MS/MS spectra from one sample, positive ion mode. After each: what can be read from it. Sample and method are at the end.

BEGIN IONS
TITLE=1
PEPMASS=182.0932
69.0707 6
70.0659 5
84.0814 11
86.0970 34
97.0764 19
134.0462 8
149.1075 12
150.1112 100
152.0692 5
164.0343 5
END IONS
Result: Low-mass fragments fit 97.0764 C5H9N2+, 86.0970 C5H12N+, 84.0814 C5H10N+, 69.0707 C5H9+. Commonly read as 86.0970 (leucine or isoleucine immonium), though other structures fit. No formula scored well. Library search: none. RT 262 s.

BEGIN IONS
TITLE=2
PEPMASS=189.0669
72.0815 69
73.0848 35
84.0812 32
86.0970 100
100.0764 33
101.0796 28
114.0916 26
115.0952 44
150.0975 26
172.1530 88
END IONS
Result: Low-mass fragments fit 114.0916 C6H12NO+. No formula scored well. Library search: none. RT 262 s.

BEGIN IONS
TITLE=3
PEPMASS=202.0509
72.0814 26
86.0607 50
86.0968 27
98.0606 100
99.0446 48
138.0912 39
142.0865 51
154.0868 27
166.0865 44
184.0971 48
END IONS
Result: No formula scored well. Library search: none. RT 263 s.

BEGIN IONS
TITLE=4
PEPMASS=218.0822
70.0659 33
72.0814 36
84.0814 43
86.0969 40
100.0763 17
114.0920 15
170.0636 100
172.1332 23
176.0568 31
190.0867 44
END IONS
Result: Ion formula probably C12H12NO3+. This scan alone may not settle the call. RT 263 s.

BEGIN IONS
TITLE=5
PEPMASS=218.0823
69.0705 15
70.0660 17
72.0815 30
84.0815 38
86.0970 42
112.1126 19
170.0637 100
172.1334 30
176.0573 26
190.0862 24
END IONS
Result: Low-mass fragments fit 70.0660 C4H8N+, 69.0705 C5H9+. Commonly read as 70.0660 (proline immonium), though other structures fit. No formula scored well. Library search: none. RT 263 s.

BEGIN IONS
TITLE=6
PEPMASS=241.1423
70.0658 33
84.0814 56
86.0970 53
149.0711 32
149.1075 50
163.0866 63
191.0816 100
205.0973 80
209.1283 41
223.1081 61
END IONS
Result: Low-mass fragments fit 149.1075 C9H13N2+, 86.0970 C5H12N+, 84.0814 C5H10N+, 70.0658 C4H8N+. Commonly read as 86.0970 (leucine or isoleucine immonium), 84.0814 (lysine or pipecolate immonium), 70.0658 (proline immonium), though other structures fit. No formula scored well. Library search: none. RT 263 s.

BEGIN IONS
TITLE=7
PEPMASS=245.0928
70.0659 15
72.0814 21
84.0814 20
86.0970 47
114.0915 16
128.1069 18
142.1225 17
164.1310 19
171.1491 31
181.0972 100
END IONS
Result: C10H17N2O3S+; most likely C10H16N2O3S as [M+H]+. No structure assigned. RT 263 s.
Peak formulas, by exact mass: 181.0972 = C9H13N2O2+ (loss of CH4OS); 164.1310 = C10H16N2+•; 142.1225 = C8H16NO+; 128.1069 = C7H14NO+; 114.0915 = C6H12NO+; 86.0970 = C5H12N+; 84.0814 = C5H10N+; 72.0814 = C4H10N+; 70.0659 = C4H8N+

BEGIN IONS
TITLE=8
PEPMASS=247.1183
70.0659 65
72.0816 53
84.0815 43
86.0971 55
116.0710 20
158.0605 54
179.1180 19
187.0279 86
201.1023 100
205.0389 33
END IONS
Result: Low-mass fragments fit 116.0710 C5H10NO2+, 86.0971 C5H12N+, 84.0815 C5H10N+, 72.0816 C4H10N+, 70.0659 C4H8N+. Commonly read as 86.0971 (leucine or isoleucine immonium), 84.0815 (lysine or pipecolate immonium), 70.0659 (proline immonium), though other structures fit. No formula scored well. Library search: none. RT 264 s.

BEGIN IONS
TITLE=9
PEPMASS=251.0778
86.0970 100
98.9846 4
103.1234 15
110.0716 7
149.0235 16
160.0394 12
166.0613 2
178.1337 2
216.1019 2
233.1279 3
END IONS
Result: Low-mass fragments fit 110.0716 C5H8N3+, 103.1234 C5H15N2+, 86.0970 C5H12N+. Commonly read as 86.0970 (leucine or isoleucine immonium), though other structures fit. No formula scored well. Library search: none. RT 264 s.

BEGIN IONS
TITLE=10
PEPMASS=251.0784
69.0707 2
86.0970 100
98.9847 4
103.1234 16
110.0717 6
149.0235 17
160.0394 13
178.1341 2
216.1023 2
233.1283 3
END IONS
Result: Low-mass fragments fit 110.0717 C5H8N3+, 103.1234 C5H15N2+, 86.0970 C5H12N+. Commonly read as 86.0970 (leucine or isoleucine immonium), though other structures fit. Candidate ion formulas, none certain: C8H16N2O5P+, score 0.19. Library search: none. RT 264 s.

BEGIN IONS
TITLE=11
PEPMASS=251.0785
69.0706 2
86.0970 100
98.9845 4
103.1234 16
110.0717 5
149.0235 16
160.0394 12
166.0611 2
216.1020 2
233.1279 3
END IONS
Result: Low-mass fragments fit 103.1234 C5H15N2+, 86.0970 C5H12N+. Commonly read as 86.0970 (leucine or isoleucine immonium), though other structures fit. Candidate ion formulas, none certain: C8H16N2O5P+, score 0.30. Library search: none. RT 264 s.

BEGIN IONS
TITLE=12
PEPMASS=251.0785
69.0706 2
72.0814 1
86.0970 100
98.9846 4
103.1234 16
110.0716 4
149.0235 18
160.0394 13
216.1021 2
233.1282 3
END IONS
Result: Low-mass fragments fit 103.1234 C5H15N2+, 86.0970 C5H12N+. Commonly read as 86.0970 (leucine or isoleucine immonium), though other structures fit. Candidate ion formulas, none certain: C8H16N2O5P+, score 0.31. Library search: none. RT 264 s.

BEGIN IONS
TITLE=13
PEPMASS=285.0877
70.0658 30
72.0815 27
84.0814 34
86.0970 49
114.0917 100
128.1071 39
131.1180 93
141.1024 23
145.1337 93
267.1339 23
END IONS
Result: Low-mass fragments fit 131.1180 C6H15N2O+, 84.0814 C5H10N+, 72.0815 C4H10N+, 70.0658 C4H8N+. Commonly read as 84.0814 (lysine or pipecolate immonium), 70.0658 (proline immonium), though other structures fit. No formula scored well. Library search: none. RT 264 s.

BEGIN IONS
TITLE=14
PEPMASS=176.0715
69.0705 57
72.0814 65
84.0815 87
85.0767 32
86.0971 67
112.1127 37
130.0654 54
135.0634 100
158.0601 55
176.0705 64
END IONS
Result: Losses from the precursor: CH2O2 to 130.0654. Low-mass fragments fit 130.0654 C9H8N+, 85.0767 C4H9N2+. Commonly read as 130.0654 (indole methylene), though other structures fit. No formula scored well. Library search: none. RT 266 s.

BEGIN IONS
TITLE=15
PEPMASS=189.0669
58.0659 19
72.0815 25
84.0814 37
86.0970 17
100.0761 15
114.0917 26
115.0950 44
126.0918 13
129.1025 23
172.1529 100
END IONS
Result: Low-mass fragments fit 126.0918 C7H12NO+, 114.0917 C6H12NO+. No formula scored well. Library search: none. RT 267 s.

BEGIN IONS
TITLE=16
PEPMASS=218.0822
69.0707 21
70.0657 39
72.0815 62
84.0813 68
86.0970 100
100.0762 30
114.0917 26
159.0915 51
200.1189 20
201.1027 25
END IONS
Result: Low-mass fragments fit 70.0657 C4H8N+, 69.0707 C5H9+. Commonly read as 70.0657 (proline immonium), though other structures fit. No formula scored well. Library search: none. RT 267 s.

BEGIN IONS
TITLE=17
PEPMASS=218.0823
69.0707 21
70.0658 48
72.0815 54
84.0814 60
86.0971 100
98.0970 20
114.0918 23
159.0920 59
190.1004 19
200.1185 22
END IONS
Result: Low-mass fragments fit 70.0658 C4H8N+, 69.0707 C5H9+. Commonly read as 70.0658 (proline immonium), though other structures fit. No formula scored well. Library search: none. RT 267 s.

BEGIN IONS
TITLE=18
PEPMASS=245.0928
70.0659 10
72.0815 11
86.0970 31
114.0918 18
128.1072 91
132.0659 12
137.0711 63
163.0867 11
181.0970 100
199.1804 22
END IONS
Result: Low-mass fragments fit 137.0711 C7H9N2O+, 70.0659 C4H8N+. No formula scored well. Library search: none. RT 267 s.

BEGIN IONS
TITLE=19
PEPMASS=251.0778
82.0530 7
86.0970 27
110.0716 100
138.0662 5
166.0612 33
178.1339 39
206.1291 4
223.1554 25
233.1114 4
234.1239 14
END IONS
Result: Low-mass fragments fit 110.0716 C5H8N3+, 86.0970 C5H12N+. Commonly read as 110.0716 (histidine immonium), 86.0970 (leucine or isoleucine immonium), though other structures fit. No formula scored well. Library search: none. RT 268 s.

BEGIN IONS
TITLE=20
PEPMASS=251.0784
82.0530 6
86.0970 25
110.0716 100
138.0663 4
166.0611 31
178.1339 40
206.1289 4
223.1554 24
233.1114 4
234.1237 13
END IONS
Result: Low-mass fragments fit 110.0716 C5H8N3+, 86.0970 C5H12N+. Commonly read as 110.0716 (histidine immonium), 86.0970 (leucine or isoleucine immonium), though other structures fit. No formula scored well. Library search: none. RT 268 s.

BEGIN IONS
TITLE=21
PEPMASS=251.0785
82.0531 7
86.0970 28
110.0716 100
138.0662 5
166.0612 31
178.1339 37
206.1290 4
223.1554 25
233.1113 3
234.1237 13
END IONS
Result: Low-mass fragments fit 110.0716 C5H8N3+, 86.0970 C5H12N+. Commonly read as 110.0716 (histidine immonium), 86.0970 (leucine or isoleucine immonium), though other structures fit. No formula scored well. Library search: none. RT 268 s.

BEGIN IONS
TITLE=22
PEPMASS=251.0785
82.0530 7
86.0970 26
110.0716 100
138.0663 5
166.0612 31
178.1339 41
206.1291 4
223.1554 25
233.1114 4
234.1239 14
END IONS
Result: Low-mass fragments fit 110.0716 C5H8N3+, 86.0970 C5H12N+. Commonly read as 110.0716 (histidine immonium), 86.0970 (leucine or isoleucine immonium), though other structures fit. No formula scored well. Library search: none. RT 268 s.

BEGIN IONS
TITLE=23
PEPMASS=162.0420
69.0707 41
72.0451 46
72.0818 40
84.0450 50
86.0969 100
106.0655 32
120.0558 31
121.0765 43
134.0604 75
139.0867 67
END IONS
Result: Low-mass fragments fit 84.0450 C4H6NO+, 72.0451 C3H6NO+. Commonly read as 84.0450 (glutamate or glutamine fragment), though other structures fit. No formula scored well. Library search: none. RT 269 s.

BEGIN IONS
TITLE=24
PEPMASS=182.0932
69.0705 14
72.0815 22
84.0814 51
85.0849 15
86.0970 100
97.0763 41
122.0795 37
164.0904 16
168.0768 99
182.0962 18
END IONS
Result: Low-mass fragments fit 168.0768 C7H10N3O2+, 97.0763 C5H9N2+, 86.0970 C5H12N+, 84.0814 C5H10N+, 72.0815 C4H10N+, 69.0705 C5H9+. Commonly read as 86.0970 (leucine or isoleucine immonium), 84.0814 (lysine or pipecolate immonium), though other structures fit. No formula scored well. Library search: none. RT 270 s.

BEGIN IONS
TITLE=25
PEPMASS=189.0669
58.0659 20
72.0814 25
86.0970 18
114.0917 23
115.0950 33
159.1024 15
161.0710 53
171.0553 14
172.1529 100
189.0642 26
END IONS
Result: Low-mass fragments fit 114.0917 C6H12NO+. No formula scored well. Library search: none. RT 270 s.

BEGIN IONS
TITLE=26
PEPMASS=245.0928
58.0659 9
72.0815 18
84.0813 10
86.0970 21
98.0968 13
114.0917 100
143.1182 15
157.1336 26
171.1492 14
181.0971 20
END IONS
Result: Low-mass fragments fit 58.0659 C3H8N+. Candidate ion formulas, none certain: C13H13N2O3+, score 0.11. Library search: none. RT 270 s.

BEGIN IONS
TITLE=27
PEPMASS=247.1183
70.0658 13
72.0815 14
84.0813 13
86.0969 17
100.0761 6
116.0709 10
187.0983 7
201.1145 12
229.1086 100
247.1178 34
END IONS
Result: Losses from the precursor: H2O to 229.1086, CH2O2 to 201.1145. Candidate ion formulas, none certain: C12H15N4O2+, score 0.74. If right, neutral C12H14N4O2, [M+H]+. If C12H15N4O2+: assigned ions: 229.1086 C12H13N4O+, 201.1145 C11H13N4+, 187.0983 C10H11N4+, 116.0709 C5H10NO2+, 100.0761 C5H10NO+, 84.0813 C5H10N+, 72.0815 C4H10N+, 70.0658 C4H8N+. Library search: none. RT 270 s.

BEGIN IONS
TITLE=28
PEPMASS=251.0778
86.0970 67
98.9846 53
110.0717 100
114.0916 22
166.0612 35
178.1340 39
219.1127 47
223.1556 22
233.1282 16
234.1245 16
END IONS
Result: Low-mass fragments fit 114.0916 C6H12NO+, 110.0717 C5H8N3+, 86.0970 C5H12N+. Commonly read as 110.0717 (histidine immonium), 86.0970 (leucine or isoleucine immonium), though other structures fit. No formula scored well. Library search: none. RT 270 s.

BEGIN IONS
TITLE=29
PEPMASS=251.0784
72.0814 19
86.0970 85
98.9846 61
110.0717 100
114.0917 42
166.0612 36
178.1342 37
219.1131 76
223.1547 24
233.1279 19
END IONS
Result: Low-mass fragments fit 114.0917 C6H12NO+, 110.0717 C5H8N3+, 86.0970 C5H12N+, 72.0814 C4H10N+. Commonly read as 110.0717 (histidine immonium), 86.0970 (leucine or isoleucine immonium), though other structures fit. No formula scored well. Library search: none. RT 271 s.

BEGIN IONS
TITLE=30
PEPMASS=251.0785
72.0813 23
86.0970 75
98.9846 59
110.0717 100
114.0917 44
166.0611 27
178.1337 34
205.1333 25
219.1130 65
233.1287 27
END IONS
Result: Low-mass fragments fit 166.0611 C7H8N3O2+, 114.0917 C6H12NO+, 110.0717 C5H8N3+, 86.0970 C5H12N+, 72.0813 C4H10N+. Commonly read as 110.0717 (histidine immonium), 86.0970 (leucine or isoleucine immonium), though other structures fit. No formula scored well. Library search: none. RT 271 s.

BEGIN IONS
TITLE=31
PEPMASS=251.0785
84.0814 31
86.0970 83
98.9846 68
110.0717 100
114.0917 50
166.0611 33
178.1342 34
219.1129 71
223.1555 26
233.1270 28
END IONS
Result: Low-mass fragments fit 166.0611 C7H8N3O2+, 114.0917 C6H12NO+, 110.0717 C5H8N3+, 86.0970 C5H12N+, 84.0814 C5H10N+. Commonly read as 110.0717 (histidine immonium), 86.0970 (leucine or isoleucine immonium), 84.0814 (lysine or pipecolate immonium), though other structures fit. No formula scored well. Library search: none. RT 271 s.

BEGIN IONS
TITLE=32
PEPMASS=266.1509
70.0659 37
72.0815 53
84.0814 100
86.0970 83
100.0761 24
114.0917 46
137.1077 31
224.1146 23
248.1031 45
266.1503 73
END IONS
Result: Losses from the precursor: C5H7NO3 to 137.1077. Candidate ion formulas, none certain: C13H20N3O3+, score 0.54. If right, neutral C13H19N3O3, [M+H]+. If C13H20N3O3+: assigned ions: 137.1077 C8H13N2+, 114.0917 C6H12NO+, 100.0761 C5H10NO+, 86.0970 C5H12N+, 84.0814 C5H10N+, 72.0815 C4H10N+, 70.0659 C4H8N+. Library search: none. RT 271 s.

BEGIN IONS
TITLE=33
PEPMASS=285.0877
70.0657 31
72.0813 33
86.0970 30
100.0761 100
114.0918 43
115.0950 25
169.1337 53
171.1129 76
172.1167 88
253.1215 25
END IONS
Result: Low-mass fragments fit 100.0761 C5H10NO+, 72.0813 C4H10N+, 70.0657 C4H8N+. Commonly read as 70.0657 (proline immonium), though other structures fit. No formula scored well. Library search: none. RT 271 s.

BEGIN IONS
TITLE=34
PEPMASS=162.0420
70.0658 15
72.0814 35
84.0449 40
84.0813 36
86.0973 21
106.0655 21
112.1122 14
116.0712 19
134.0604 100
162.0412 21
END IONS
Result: Low-mass fragments fit 84.0449 C4H6NO+, 70.0658 C4H8N+. Commonly read as 84.0449 (glutamate or glutamine fragment), though other structures fit. No formula scored well. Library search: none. RT 273 s.

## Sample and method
Organism: Caenorhabditis elegans
Instrument: Q Exactive HF
This injection: method: MS2 acquisition: prm; genotype: wild type (N2); material: spent medium (exo-metabolome)
Dataset: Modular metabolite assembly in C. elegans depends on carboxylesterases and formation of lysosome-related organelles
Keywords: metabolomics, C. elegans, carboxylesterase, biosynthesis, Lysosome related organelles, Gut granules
